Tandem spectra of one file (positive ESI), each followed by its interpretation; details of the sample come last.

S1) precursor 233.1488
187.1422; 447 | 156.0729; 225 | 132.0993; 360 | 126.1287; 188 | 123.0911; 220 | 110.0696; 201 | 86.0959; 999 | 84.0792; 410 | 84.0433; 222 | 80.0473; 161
Composition C10H21N2O4+; not identified further. Elutes at 1.3 min.

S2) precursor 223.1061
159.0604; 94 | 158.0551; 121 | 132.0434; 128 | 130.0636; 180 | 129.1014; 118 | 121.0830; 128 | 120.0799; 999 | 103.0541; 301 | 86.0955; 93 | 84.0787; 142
Neutral losses: C3H9NO2 to 132.0434. Fragments with one fitting formula: 120.0799 C8H10N+, 103.0541 C8H7+, 86.0955 C5H12N+. Commonly read as 120.0799 (phenylalanine immonium), though other structures fit. No formula scored well. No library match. Elutes at 1.3 min.

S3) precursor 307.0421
265.0555; 263 | 217.9937; 431 (C7H8NO3S2+ (C3H7NO2 lost)) | 198.9880; 188 (C8H7O2S2+) | 195.1131; 179 (C10H15N2O2+) | 186.0208; 999 (C7H8NO3S+) | 184.0335; 177 | 140.0163; 445 (C6H6NOS+) | 132.0183; 266 | 110.0683; 334 | 84.0788; 284
C10H15N2O5S2+; most likely C10H14N2O5S2 as [M+H]+. No structure assigned. This scan alone may not settle the call. Estimated probability 0.70. Elutes at 1.4 min.

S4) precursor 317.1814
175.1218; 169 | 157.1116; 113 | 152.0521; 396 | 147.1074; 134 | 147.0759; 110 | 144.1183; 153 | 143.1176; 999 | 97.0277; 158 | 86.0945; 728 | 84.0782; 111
Composition C13H25N4O5+; not identified further. This scan alone may not settle the call. Elutes at 1.2 min.

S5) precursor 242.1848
225.1585; 802 (C12H21N2O2+ (NH3 lost)) | 198.1225; 424 (C9H16N3O2+ (C3H8 lost)) | 197.1637; 309 (C11H21N2O+ (CH3NO lost)) | 152.1395; 362 | 141.1022; 666 (C7H13N2O+) | 113.1055; 422 | 112.0744; 494 | 86.0958; 428 (C5H12N+) | 85.0379; 364 | 84.0797; 999
Tentative composition C12H24N3O2+. This scan alone may not settle the call. Estimated probability 0.88. Elutes at 1.3 min.
Candidates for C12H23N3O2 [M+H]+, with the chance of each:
- 12% 3-(4-aminobutyl)-6-(2-methylpropyl)piperazine-2,5-dione, CC(C)CC1NC(=O)C(CCCCN)NC1=O
- 88% something else

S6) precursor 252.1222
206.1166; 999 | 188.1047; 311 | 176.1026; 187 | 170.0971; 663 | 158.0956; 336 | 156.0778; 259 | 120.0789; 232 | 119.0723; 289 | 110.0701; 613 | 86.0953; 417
Tentative composition C13H18NO4+. Elutes at 1.3 min.

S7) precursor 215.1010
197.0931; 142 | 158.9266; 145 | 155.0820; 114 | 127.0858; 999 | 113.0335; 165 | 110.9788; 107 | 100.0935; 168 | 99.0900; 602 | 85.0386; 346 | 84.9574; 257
No formula scored well. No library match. Elutes at 1.3 min.

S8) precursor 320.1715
320.1738; 354 (C15H22N5O3+ precursor) | 262.1304; 243 (C12H16N5O2+ (C3H6O lost)) | 261.1218; 999 | 233.1283; 530 (C13H17N2O2+ (C2H5N3O lost)) | 200.1280; 136 (C10H18NO3+) | 188.1055; 128 (C10H12N4+•) | 155.0813; 192 (C7H11N2O2+) | 136.0739; 250 (C6H8N4+•) | 98.0591; 132 | 85.0410; 125
[M+H]+ of C15H21N5O3; a weak lead is N=C(N)NCCCC1NC(=O)C(Cc2ccc(O)cc2)NC1=O or something close to it. Estimated probability 0.64. Elutes at 1.0 min.
Candidates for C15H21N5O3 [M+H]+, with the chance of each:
- 64% N=C(N)NCCCC1NC(=O)C(Cc2ccc(O)cc2)NC1=O
- 36% something else

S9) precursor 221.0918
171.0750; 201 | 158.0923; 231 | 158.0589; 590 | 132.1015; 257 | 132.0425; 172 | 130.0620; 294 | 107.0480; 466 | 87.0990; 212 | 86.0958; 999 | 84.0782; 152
Tentative composition C11H13N2O3+. Elutes at 1.2 min.

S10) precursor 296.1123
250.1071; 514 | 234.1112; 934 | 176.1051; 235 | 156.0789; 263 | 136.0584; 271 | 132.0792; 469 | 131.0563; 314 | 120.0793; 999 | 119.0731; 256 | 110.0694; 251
Composition C14H18NO6+; not identified further. This scan alone may not settle the call. Elutes at 1.3 min.

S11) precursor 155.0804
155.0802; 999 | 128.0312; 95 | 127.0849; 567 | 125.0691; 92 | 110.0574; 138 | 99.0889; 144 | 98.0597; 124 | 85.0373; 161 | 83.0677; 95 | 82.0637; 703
Neutral losses: CO to 127.0849, CH2O to 125.0691. No formula scored well. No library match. Elutes at 0.9 min.

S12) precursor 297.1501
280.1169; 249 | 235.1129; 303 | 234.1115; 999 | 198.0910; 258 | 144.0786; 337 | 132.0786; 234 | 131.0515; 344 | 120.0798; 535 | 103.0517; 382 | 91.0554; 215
No formula scored well. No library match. Elutes at 1.4 min.

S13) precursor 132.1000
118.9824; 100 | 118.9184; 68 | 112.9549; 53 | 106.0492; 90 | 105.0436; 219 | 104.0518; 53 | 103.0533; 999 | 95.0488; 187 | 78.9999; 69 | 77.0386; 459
No formula scored well. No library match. Elutes at 1.1 min.

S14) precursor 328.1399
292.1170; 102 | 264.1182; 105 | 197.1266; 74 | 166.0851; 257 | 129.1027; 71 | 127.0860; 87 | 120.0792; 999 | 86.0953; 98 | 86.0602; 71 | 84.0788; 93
Composition C15H22NO7+; not identified further. This scan alone may not settle the call. Elutes at 1.1 min.

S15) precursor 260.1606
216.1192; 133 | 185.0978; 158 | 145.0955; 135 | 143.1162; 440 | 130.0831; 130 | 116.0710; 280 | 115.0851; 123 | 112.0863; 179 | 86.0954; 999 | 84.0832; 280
Composition C11H22N3O4+; not identified further. This scan alone may not settle the call. Elutes at 1.2 min.

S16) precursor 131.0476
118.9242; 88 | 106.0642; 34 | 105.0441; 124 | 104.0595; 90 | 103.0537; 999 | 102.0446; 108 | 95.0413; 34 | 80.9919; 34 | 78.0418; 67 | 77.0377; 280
Neutral losses: CO to 103.0537. Fragments with one fitting formula: 103.0537 C8H7+, 77.0377 C6H5+. No formula scored well. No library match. Elutes at 1.1 min.

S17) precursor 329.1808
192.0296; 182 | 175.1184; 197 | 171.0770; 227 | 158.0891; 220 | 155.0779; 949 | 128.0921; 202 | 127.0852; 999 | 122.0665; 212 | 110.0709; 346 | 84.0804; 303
Tentative composition C14H25N4O5+. This scan alone may not settle the call. Elutes at 1.0 min.

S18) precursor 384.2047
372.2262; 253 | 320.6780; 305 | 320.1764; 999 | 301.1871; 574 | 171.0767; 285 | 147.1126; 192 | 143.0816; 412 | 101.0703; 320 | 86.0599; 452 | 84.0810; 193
Fragments with one fitting formula: 147.1126 C6H15N2O2+, 101.0703 C4H9N2O+, 86.0599 C4H8NO+, 84.0810 C5H10N+. Commonly read as 84.0810 (lysine or pipecolate immonium), though other structures fit. No formula scored well. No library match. Elutes at 1.0 min.

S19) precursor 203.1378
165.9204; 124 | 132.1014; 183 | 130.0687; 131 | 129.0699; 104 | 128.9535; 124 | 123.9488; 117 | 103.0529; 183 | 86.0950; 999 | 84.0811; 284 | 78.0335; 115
Composition C9H19N2O3+; not identified further. This scan alone may not settle the call. Elutes at 1.1 min.

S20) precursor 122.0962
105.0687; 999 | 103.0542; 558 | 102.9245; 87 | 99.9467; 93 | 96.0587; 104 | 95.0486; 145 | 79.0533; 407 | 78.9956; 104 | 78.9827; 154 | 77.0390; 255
Tentative composition C8H12N+. This scan alone may not settle the call. Elutes at 1.3 min.

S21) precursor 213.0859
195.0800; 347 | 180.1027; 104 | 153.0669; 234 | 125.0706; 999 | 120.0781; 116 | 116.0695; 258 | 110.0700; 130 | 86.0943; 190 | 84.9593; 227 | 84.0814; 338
Tentative composition C9H13N2O4+. This scan alone may not settle the call. Elutes at 1.0 min.

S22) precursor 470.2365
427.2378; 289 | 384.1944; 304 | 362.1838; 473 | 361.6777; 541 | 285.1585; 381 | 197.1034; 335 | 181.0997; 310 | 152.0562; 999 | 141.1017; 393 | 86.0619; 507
No formula scored well. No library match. Elutes at 1.2 min.

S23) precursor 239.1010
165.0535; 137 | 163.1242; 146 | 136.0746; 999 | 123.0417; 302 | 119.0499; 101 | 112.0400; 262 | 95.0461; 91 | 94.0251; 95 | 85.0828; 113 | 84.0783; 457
Fragments with one fitting formula: 112.0400 C5H6NO2+. No formula scored well. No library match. Elutes at 1.0 min.

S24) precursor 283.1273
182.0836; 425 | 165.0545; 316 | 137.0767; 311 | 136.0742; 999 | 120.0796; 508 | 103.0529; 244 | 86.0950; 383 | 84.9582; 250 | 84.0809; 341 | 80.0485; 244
Tentative composition C13H19N2O5+. This scan alone may not settle the call. Elutes at 1.0 min.

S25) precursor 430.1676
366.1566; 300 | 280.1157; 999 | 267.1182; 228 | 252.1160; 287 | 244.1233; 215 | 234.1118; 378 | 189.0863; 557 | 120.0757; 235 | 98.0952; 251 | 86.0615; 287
No formula scored well. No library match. Elutes at 1.2 min.

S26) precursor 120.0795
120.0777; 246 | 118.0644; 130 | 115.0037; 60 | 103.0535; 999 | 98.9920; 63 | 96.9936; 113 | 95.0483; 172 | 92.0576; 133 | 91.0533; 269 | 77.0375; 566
Neutral losses: NH3 to 103.0535. Fragments with one fitting formula: 118.0644 C8H8N+, 103.0535 C8H7+, 91.0533 C7H7+. Commonly read as 91.0533 (benzyl or tropylium), though other structures fit. No formula scored well. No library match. Elutes at 1.0 min.

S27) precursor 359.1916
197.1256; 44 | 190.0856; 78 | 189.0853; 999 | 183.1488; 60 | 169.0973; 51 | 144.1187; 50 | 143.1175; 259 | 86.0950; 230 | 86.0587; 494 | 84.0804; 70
C15H27N4O6+; most likely C15H26N4O6 as [M+H]+. No structure assigned. Elutes at 1.3 min.

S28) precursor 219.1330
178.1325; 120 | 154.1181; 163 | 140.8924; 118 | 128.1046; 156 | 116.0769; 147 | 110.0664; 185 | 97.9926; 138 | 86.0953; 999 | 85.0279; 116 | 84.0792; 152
Composition C9H19N2O4+; not identified further. This scan alone may not settle the call. Elutes at 1.0 min.

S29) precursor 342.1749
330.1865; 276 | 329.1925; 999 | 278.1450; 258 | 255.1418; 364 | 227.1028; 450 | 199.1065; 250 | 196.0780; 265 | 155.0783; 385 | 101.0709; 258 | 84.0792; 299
Fragments with one fitting formula: 101.0709 C4H9N2O+. No formula scored well. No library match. Elutes at 1.0 min.

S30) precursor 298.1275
280.1211; 408 | 262.1061; 288 (C14H16NO4+ (2 H2O lost)) | 250.1067; 503 (C13H16NO4+ (CH4O2 lost)) | 234.1107; 958 | 144.0800; 410 (C10H10N+) | 136.0600; 312 (C4H10NO4+) | 132.0817; 468 (C9H10N+) | 131.0540; 477 | 120.0787; 999 | 110.0700; 479
C14H20NO6+; most likely C14H19NO6 as [M+H]+. No structure assigned. Estimated probability 0.89. Elutes at 1.2 min.
Candidates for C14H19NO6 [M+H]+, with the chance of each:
- 21% O=C(O)C(Cc1ccccc1)NCC(=O)C(O)C(O)CO
- 10% O=C(O)C(Cc1ccccc1)NCC1(O)OCC(O)C1O
- 3% O=CC(NC(Cc1ccccc1)C(=O)O)C(O)C(O)CO (in silico)
- 66% something else

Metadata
MS platform: maXis
Study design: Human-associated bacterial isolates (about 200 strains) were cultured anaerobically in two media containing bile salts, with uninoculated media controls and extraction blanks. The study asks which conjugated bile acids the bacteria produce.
Run details: extract: methanol; strain: Bacteroides caccae CL03T12C61; run type: medium control; medium: fecal culture medium with bile salts; time: 72 h anaerobic incubation; method: polar C18 reverse phase, positive ESI, maXis Q-ToF
Project: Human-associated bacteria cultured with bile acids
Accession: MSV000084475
